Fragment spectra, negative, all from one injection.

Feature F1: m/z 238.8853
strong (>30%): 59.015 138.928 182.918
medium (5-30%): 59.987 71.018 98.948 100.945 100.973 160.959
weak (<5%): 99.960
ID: Reads as inorganic or metal-containing ion. The spectrum may be mixed. It comes off at 322 s. Collision energy 30.

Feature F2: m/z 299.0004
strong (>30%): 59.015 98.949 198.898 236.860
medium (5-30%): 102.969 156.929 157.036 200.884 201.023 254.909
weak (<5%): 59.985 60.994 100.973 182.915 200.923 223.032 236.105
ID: Low-mass fragments fit 59.015 C2H3O2-. No formula scored well. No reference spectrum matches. The spectrum may be mixed. It comes off at 322 s. Collision energy 30.

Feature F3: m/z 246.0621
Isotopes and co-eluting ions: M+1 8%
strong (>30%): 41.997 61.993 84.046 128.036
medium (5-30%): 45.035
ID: Best ion formula, uncertain: C9H12NO7-. It comes off at 323 s. Collision energy 30.
Structure candidates for C9H13NO7 [M-H]-, most likely first: N(2)-Succinylglutamate, O=C(O)CCC(=O)NC(CCC(=O)O)C(=O)O: 0.37; 3-amino-4-oxohexane-1,3,5-tricarboxylic acid, CC(C(=O)O)C(=O)C(N)(CCC(=O)O)C(=O)O: 0.05; [(3R)-5-amino-3,4-diformyloxyoxan-2-yl]methyl formate, NC1COC(COC=O)C(OC=O)C1OC=O: 0.03; not listed: 0.55
Peak formulas, by exact mass: 128.036 C5H6NO3- (C4H6O4 lost); 84.046 C4H6NO- (C5H6O6 lost); 45.035 C2H5O-; 41.997 CNO-

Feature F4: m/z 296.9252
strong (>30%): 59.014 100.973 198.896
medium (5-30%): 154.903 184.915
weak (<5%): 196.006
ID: Reads as inorganic or metal-containing ion. The spectrum may be mixed. It comes off at 323 s. Collision energy 30.

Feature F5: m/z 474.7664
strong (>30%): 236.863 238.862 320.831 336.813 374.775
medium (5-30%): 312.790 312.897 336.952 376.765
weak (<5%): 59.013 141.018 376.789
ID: Reads as inorganic or metal-containing ion. It comes off at 323 s. Collision energy 30.

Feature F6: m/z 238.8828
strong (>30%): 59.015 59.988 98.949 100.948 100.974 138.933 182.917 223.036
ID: Reads as inorganic or metal-containing ion. It comes off at 324 s. Collision energy 30.

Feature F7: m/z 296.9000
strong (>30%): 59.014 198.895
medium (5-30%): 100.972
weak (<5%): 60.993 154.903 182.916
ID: Reads as inorganic or metal-containing ion. It comes off at 324 s. Collision energy 30.

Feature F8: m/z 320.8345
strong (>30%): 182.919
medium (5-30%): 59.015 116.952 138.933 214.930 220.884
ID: Reads as inorganic or metal-containing ion. It comes off at 324 s. Collision energy 30.

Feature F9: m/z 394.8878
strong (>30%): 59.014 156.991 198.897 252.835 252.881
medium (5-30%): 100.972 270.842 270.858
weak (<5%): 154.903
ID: Reads as inorganic or metal-containing ion. It comes off at 324 s. Collision energy 30.

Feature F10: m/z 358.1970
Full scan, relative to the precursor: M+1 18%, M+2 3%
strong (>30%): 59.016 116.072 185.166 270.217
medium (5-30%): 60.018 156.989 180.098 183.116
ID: Composition C16H28N3O6-; not identified further. This scan alone may not settle the call. It comes off at 325 s. Collision energy 30.
Peak formulas, by exact mass: 270.217 C14H28N3O2- (C2O4 lost); 185.166 C10H21N2O- (C6H7NO5 lost); 183.116 C14H15- (C2H13N3O6 lost); 180.098 C5H14N3O4- (C11H14O2 lost); 156.989 C4HN2O5-; 116.072 C5H10NO2-

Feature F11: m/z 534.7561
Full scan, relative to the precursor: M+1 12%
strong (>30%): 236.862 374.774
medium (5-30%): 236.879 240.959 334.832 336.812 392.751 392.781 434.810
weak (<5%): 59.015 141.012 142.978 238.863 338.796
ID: Reads as inorganic or metal-containing ion. It comes off at 325 s. Collision energy 30.

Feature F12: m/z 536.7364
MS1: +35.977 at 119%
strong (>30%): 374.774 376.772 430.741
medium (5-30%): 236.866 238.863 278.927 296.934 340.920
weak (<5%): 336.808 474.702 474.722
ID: Reads as inorganic or metal-containing ion. It comes off at 325 s. Collision energy 30.

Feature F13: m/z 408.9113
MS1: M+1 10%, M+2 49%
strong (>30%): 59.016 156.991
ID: Reads as salt cluster ion (C5H8O14SNa2K-). This scan alone may not settle the call. It comes off at 325 s. Collision energy 30.

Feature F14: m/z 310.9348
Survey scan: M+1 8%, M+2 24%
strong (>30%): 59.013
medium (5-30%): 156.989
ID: Reads as salt cluster ion (C4H10O9PK2-). It comes off at 326 s. Collision energy 30.

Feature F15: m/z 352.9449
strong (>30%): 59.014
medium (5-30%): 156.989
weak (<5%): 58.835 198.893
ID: Reads as salt cluster ion (C6H12O10PK2-). The spectrum may be mixed. It comes off at 326 s. Collision energy 30.

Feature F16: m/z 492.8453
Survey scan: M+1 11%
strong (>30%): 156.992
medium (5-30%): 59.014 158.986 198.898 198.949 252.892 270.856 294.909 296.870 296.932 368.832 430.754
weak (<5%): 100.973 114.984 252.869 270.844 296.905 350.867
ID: Reads as inorganic or metal-containing ion. It comes off at 326 s. Collision energy 30.

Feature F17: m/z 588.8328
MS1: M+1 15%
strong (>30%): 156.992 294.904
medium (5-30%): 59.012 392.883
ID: Reads as salt cluster ion (C8H7O14ClF3Na4K2-). It comes off at 326 s. Collision energy 30.

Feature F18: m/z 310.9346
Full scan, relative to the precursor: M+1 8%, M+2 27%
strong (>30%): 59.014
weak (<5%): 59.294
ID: Reads as salt cluster ion (C4H10O9PK2-). This scan alone may not settle the call. It comes off at 327 s. Collision energy 30.

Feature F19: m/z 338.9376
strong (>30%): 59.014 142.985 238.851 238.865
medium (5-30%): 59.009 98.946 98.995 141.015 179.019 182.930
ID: Reads as inorganic or metal-containing ion. The spectrum may be mixed. It comes off at 327 s. Collision energy 30.

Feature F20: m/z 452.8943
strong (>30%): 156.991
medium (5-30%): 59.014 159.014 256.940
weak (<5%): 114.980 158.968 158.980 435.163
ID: Reads as salt cluster ion (C8H12O8Cl2Na3K2-). The spectrum may be mixed. It comes off at 327 s. Collision energy 30.

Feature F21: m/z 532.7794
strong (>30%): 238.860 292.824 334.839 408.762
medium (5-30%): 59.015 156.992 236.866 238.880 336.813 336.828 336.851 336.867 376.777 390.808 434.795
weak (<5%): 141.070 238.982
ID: Reads as inorganic or metal-containing ion. This scan alone may not settle the call. It comes off at 327 s. Collision energy 30.

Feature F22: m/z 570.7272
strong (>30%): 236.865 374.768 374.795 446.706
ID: Reads as inorganic or metal-containing ion. This scan alone may not settle the call. It comes off at 327 s. Collision energy 30.

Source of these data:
Acquired on: ABI Sciex 6600 TripleTOF
Study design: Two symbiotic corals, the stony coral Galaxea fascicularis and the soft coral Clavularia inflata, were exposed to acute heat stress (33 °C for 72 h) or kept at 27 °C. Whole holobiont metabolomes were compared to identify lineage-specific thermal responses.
Method: HILIC, negative mode
Run type: pooled QC
Sample: sample source: holobiont; material: Holobiont; chromatography: HILIC; ACQUITY UPLC BEH Amide (100 x 2.1mm,1.7um)
Data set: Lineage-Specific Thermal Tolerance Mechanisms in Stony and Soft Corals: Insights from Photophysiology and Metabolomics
